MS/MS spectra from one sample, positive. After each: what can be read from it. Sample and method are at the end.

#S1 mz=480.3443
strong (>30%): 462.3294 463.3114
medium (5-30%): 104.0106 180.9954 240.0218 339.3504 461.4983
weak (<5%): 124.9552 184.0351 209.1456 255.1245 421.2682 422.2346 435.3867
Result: Tentative composition C24H51NO6P+. This scan alone may not settle the call. tR 20.9 min.

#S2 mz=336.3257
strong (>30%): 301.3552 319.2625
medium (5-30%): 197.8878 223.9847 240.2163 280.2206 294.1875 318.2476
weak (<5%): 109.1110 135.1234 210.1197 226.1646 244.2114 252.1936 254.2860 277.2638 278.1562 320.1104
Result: The ion is C22H42NO+. This scan alone may not settle the call. Much of the strong signal is not assigned to this ion. tR 21.0 min.

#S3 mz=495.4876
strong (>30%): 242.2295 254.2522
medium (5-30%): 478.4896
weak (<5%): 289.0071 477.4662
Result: Tentative composition C31H63N2O2+. This scan alone may not settle the call. Much of the strong signal is not assigned to this ion. tR 21.0 min.

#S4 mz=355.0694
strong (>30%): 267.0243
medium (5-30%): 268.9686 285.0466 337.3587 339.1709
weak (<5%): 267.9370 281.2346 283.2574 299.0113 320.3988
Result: Likely siloxane background ion. This scan alone may not settle the call. Confidence 0.93. tR 21.0 min.

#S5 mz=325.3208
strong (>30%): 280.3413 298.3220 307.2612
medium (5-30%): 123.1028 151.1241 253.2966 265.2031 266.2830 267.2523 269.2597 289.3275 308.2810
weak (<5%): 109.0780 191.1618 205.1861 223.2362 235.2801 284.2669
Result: Tentative composition C20H41N2O+. This scan alone may not settle the call. Much of the strong signal is not assigned to this ion. tR 21.1 min.

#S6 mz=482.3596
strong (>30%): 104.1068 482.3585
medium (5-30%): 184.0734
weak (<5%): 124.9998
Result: Probably LPC O-16:0, C24H52NO6P, as [M+H]+. Confidence 0.84. tR 21.2 min.
Assigned peaks: 482.3585 = C24H53NO6P+ (precursor); 184.0734 = C5H15NO4P+; 104.1068 = C5H14NO+

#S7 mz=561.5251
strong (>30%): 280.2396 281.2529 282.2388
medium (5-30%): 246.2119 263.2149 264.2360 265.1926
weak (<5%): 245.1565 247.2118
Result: Tentative composition C36H67N2O2+. The selected precursor is its M+2 isotope peak. tR 21.2 min.

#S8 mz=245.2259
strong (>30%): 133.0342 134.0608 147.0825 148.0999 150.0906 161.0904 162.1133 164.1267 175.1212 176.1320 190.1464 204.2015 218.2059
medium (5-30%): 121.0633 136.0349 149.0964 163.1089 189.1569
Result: Tentative composition C18H29+. This ion alone may not settle the call. Much of the strong signal is not assigned to this ion. tR 21.2 min.

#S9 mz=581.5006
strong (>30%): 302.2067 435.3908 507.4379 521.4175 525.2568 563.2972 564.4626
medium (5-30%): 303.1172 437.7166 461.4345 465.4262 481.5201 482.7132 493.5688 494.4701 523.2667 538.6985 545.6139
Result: Tentative composition C36H66N2NaO2+. This ion alone may not settle the call. tR 21.3 min.

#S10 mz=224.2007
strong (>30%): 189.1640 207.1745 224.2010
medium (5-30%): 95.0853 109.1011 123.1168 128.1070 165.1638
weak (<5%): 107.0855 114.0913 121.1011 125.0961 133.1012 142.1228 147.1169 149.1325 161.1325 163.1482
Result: Tentatively the lipid FA 14:2 amide (C14H25NO, [M+H]+). Confidence 0.75. tR 21.3 min.
Assigned peaks: 224.2010 = C14H26NO+ (precursor); 207.1745 = C14H23O+; 189.1640 = C14H21+; 165.1638 = C12H21+; 163.1482 = C12H19+; 161.1325 = C12H17+; 149.1325 = C11H17+; 147.1169 = C11H15+; 142.1228 = C8H16NO+; 128.1070 = C7H14NO+; 125.0961 = C8H13O+; 123.1168 = C9H15+; 121.1011 = C9H13+; 114.0913 = C6H12NO+; 109.1011 = C8H13+; 107.0855 = C8H11+; 95.0853 = C7H11+

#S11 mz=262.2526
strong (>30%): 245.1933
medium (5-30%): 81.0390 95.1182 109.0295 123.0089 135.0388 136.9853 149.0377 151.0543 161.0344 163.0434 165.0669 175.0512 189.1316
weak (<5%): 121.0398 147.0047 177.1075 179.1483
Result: The ion is C18H32N+. This scan alone may not settle the call. Much of the strong signal is not assigned to this ion. tR 21.3 min.

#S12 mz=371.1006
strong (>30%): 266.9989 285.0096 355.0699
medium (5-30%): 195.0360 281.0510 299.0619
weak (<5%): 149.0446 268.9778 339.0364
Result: Likely siloxane background ion. Confidence 0.95. tR 21.7 min.

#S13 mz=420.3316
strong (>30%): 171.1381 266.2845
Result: Tentative composition C22H46NO6+. Confidence 0.65. tR 21.7 min.
Assigned peaks: 266.2845 = C18H36N+; 171.1381 = C10H19O2+

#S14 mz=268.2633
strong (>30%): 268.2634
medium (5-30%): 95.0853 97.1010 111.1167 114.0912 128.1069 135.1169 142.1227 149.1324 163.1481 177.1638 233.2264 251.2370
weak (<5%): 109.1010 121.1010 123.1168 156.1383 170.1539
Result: Tentatively the lipid FA 17:1 amide (C17H33NO, [M+H]+). Confidence 0.60. tR 21.8 min.
Assigned peaks: 268.2634 = C17H34NO+ (precursor); 251.2370 = C17H31O+; 233.2264 = C17H29+; 170.1539 = C10H20NO+; 156.1383 = C9H18NO+; 142.1227 = C8H16NO+; 135.1169 = C10H15+; 128.1069 = C7H14NO+; 123.1168 = C9H15+; 121.1010 = C9H13+; 114.0912 = C6H12NO+; 111.1167 = C8H15+; 109.1010 = C8H13+; 97.1010 = C7H13+; 95.0853 = C7H11+

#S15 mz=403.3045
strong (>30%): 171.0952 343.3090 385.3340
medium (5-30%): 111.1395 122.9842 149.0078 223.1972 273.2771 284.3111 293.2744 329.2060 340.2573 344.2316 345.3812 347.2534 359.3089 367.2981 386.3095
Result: Tentative composition C22H43O6+. This scan alone may not settle the call. Much of the strong signal is not assigned to this ion. tR 21.9 min.

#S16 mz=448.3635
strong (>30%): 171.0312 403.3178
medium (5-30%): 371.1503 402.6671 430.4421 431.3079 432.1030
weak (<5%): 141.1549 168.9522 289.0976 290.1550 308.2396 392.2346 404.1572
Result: Tentative composition C24H50NO6+. This scan alone may not settle the call. tR 22.0 min.

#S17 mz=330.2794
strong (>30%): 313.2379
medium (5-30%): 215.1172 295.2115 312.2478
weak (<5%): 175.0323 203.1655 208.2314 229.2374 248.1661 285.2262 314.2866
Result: The ion is C22H36NO+. This scan alone may not settle the call. tR 22.0 min.

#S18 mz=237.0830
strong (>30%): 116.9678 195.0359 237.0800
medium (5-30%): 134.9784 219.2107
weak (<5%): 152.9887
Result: Reads as calcium adduct ion (CaC8H21O3S+). Confidence 0.93. tR 22.0 min.

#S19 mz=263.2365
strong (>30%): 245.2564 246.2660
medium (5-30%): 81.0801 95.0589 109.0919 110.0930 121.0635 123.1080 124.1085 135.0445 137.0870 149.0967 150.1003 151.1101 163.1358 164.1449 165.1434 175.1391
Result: The ion is C18H31O+. This scan alone may not settle the call. Much of the strong signal is not assigned to this ion. tR 22.1 min.

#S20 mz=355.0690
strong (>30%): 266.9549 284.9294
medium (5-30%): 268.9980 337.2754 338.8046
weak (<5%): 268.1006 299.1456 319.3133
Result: Likely siloxane background ion. This scan alone may not settle the call. Confidence 0.93. tR 22.1 min.

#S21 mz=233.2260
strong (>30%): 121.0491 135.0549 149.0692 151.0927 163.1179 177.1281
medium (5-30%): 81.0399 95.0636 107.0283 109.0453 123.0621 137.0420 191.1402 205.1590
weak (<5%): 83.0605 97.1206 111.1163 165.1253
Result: The ion is C17H29+. This scan alone may not settle the call. Much of the strong signal is not assigned to this ion. tR 22.1 min.

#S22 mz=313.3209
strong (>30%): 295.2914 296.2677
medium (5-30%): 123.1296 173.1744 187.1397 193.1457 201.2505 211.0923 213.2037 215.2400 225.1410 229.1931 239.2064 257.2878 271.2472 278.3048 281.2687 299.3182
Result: The ion is C19H41N2O+. This scan alone may not settle the call. Much of the strong signal is not assigned to this ion. tR 22.2 min.

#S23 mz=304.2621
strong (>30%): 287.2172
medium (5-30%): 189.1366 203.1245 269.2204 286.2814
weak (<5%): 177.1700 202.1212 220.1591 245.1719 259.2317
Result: Tentative composition C20H34NO+. This scan alone may not settle the call. Much of the strong signal is not assigned to this ion. tR 22.3 min.

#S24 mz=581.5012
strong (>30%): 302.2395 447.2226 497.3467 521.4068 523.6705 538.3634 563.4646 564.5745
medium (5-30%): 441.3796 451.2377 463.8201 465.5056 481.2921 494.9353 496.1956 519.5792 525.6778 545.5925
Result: Tentative composition C36H66N2NaO2+. This ion alone may not settle the call. tR 22.4 min.

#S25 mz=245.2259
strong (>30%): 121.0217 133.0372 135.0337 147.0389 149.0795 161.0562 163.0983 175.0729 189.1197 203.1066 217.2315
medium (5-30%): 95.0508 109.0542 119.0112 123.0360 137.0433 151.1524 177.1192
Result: The ion is C18H29+. This ion alone may not settle the call. Much of the strong signal is not assigned to this ion. tR 22.4 min.

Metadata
Organism: Homo sapiens
Mass spectrometer: LTQ Orbitrap Velos
This injection: material: Calu-3 2B4 cells; treatment: MERS-CoV expressing RFP infection; method: lipidomics, positive mode; time: 18 hours
Dataset: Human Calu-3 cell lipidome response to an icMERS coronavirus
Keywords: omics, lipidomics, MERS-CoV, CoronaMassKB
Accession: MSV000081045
